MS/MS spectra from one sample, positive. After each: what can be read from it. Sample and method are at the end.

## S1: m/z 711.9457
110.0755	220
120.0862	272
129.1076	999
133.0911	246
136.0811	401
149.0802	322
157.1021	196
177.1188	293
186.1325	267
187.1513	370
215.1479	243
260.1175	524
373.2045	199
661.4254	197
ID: Fragments with one fitting formula: 157.1021 C12H13+. Elutes at 315 s.

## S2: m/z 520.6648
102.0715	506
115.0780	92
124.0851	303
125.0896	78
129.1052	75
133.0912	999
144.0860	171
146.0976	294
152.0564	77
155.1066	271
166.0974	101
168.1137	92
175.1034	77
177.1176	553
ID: Fragments with one fitting formula: 166.0974 C8H12N3O+. Elutes at 323 s.

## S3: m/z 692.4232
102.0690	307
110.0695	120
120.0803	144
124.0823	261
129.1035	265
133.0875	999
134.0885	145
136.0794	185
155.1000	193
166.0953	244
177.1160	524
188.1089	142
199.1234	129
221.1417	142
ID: Not annotated. Elutes at 313 s.

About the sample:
Sample origin: Homo sapiens
Instrument: maXis
Study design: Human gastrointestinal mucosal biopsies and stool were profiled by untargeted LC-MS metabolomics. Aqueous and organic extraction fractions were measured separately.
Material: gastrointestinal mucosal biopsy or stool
Method: aqueous extract, maXis
Study: Human dataset
Accession: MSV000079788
